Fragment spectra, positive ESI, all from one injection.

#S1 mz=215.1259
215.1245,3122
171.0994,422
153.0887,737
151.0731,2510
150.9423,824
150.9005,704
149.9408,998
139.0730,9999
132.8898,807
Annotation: Ion C7H15N6O2+, likely [M+H]+ of C7H14N6O2; structure open. This scan alone may not settle the call. Observed at 0.7 min.
Structure candidates for C7H14N6O2 [M+H]+, most likely first: 0.30 2-N,2-N-bis(methoxymethyl)-1,3,5-triazine-2,4,6-triamine, COCN(COC)c1nc(N)nc(N)n1; 0.27 2-N,4-N-bis(methoxymethyl)-1,3,5-triazine-2,4,6-triamine, COCNc1nc(N)nc(NCOC)n1; 0.43 other

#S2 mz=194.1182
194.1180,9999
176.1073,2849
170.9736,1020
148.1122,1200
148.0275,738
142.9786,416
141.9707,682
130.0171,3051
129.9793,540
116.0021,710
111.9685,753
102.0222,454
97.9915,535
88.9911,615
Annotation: Tentative composition C11H16NO2+. Observed at 0.7 min.

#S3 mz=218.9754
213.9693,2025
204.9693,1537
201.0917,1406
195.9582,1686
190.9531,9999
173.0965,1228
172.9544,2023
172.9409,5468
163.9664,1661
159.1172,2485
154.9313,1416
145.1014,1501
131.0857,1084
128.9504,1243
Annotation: Reads as inorganic or metal-containing ion. This scan alone may not settle the call. Observed at 0.8 min.

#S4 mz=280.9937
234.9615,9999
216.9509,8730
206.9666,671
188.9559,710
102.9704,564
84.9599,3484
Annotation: Reads as inorganic or metal-containing ion. Observed at 0.6 min.

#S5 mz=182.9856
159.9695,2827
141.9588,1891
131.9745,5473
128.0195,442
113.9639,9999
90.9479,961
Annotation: Reads as inorganic or metal-containing ion. Observed at 0.8 min.

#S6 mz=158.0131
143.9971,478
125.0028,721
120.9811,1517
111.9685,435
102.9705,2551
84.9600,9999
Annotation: Reads as inorganic or metal-containing ion. Observed at 0.8 min.

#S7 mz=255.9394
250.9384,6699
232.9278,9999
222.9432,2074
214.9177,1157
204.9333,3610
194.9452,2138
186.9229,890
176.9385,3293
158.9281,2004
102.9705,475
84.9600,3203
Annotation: Reads as inorganic or metal-containing ion. Observed at 0.6 min.

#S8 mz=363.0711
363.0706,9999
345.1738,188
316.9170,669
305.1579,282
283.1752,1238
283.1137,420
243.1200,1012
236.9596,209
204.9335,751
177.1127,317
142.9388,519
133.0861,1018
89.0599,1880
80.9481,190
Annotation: Neutral losses: SO3 to 283.1137. Small ions: 89.0599 C4H9O2+. Commonly read as 89.0599 (polyethylene glycol unit), though other structures fit. Observed at 0.7 min.

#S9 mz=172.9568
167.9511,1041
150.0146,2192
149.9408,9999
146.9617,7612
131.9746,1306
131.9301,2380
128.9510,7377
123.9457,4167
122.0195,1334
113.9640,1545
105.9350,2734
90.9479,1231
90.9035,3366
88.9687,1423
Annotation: Reads as inorganic or metal-containing ion. Observed at 0.8 min.

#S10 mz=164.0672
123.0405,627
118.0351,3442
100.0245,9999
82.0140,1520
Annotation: Likely magnesium adduct ion: MgC6H10N3O+. Observed at 0.6 min.

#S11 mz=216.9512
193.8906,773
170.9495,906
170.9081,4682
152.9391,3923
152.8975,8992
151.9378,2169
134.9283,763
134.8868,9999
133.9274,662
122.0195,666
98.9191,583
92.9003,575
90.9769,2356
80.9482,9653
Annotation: Reads as inorganic or metal-containing ion. Observed at 0.6 min.

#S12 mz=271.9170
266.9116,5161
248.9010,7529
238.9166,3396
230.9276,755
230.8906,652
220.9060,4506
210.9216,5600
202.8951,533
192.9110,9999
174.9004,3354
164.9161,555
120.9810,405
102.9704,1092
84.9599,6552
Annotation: Reads as inorganic or metal-containing ion. Observed at 0.6 min.

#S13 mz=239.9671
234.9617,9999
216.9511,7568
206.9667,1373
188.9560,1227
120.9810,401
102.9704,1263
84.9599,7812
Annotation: Reads as inorganic or metal-containing ion. Observed at 0.6 min.

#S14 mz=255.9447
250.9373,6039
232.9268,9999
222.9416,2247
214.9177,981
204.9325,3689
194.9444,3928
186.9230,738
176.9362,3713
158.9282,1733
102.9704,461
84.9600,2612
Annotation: Reads as inorganic or metal-containing ion. Observed at 0.6 min.

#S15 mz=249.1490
249.1476,6367 <C15H21O3+ (precursor)>
231.1383,5229 <C15H19O2+ (H2O lost)>
231.1019,3249
210.9219,6186
203.1431,4636 <C14H19O+ (CH2O2 lost)>
203.1071,5288 <C13H15O2+ (C2H6O lost)>
192.9112,9999
189.1275,3286 <C13H17O+ (C2H4O2 lost)>
189.0915,4702 <C12H13O2+ (C3H8O lost)>
175.1124,3396 <C12H15O+ (C3H6O2 lost)>
174.9005,3257
133.1013,3364
119.0860,3217 <C9H11+>
84.9600,9926
Annotation: Ion formula C15H21O3+; adduct and structure open. Observed at 0.6 min.
Structure candidates for C15H20O3 [M+H]+, most likely first: 0.07 parthenolide, C=C1C(=O)OC2C1CCC(C)=CCCC1(C)OC21; 0.06 Terrecyclic Acid, C=C1C(=O)CC2C3CCC(C(=O)O)C12CC3(C)C; 0.04 Quadrone, CC1(C)CC23C4COC(=O)C2CCC1C3CC4=O; 0.83 other

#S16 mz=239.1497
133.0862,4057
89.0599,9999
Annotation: Small ions: 89.0599 C4H9O2+. Commonly read as 89.0599 (polyethylene glycol unit), though other structures fit. Ranked ion formulas (unconfirmed): C10H23O6+, score 0.55. Top candidate: [M+H]+ of C10H22O6. Observed at 0.7 min.

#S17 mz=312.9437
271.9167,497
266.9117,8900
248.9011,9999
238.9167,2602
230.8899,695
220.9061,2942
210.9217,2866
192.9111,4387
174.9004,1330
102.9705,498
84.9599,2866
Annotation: Reads as inorganic or metal-containing ion. Observed at 0.6 min.

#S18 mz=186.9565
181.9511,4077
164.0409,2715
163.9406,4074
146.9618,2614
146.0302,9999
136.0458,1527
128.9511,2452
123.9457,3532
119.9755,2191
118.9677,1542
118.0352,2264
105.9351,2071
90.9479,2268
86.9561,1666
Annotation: Reads as inorganic or metal-containing ion. This scan alone may not settle the call. Observed at 0.6 min.

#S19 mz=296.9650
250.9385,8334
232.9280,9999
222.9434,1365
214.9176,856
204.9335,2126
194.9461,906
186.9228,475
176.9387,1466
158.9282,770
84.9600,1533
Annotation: Reads as inorganic or metal-containing ion. Observed at 0.6 min.

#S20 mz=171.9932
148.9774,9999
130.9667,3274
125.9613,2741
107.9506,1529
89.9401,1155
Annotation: Reads as inorganic or metal-containing ion. Observed at 0.5 min.

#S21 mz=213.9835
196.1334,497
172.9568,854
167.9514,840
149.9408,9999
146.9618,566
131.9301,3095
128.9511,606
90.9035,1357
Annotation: Reads as inorganic or metal-containing ion. Observed at 0.7 min.

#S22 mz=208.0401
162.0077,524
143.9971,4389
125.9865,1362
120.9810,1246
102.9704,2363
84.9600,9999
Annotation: Likely calcium adduct ion: CaC7H10N3O2+. Observed at 0.8 min.

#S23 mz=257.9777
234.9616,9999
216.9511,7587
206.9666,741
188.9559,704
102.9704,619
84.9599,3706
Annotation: Reads as inorganic or metal-containing ion. Observed at 0.6 min.

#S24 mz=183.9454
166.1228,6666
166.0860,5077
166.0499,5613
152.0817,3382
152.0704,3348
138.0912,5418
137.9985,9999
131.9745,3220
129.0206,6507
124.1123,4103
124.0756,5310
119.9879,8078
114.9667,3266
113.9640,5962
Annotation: No annotation. Observed at 0.7 min.

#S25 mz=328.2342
304.9874,915
286.9799,676
283.1760,9999 <C12H27O7+ (C2H7N lost)>
258.9288,1229
258.8294,774
240.9093,2009
222.9002,1213
177.1128,2519 <C8H17O4+>
133.0862,6547
117.0549,2375 <C5H9O3+>
97.0288,662 <C5H5O2+>
89.0600,9291 <C4H9O2+>
84.9601,1764
76.9283,818
Annotation: Tentatively CCOCCOCCOCCOCCOCCOCCO (C14H30O7, [M+NH4]+). Class: Organooxygen compounds. Observed at 0.8 min.
Structure candidates for C14H30O7 [M+NH4]+, most likely first: 0.58 CCOCCOCCOCCOCCOCCOCCO; 0.42 other

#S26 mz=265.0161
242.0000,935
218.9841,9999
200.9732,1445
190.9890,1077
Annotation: Reads as metal adduct ion. Observed at 0.6 min.

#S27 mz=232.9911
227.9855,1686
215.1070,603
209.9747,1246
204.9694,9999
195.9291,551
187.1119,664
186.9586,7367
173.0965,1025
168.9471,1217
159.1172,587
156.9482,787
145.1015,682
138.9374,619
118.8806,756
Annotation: Reads as inorganic or metal-containing ion. Observed at 0.7 min.

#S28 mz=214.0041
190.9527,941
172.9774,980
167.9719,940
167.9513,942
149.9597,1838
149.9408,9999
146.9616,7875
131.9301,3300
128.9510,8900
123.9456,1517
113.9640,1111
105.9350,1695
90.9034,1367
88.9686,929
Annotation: Reads as inorganic or metal-containing ion. Observed at 0.8 min.

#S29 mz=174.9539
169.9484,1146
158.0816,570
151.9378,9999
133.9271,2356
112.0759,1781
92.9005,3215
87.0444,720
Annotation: Reads as inorganic or metal-containing ion. Observed at 0.6 min.

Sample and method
Source given for the study: environmental samples
Instrument: Q Exactive
Run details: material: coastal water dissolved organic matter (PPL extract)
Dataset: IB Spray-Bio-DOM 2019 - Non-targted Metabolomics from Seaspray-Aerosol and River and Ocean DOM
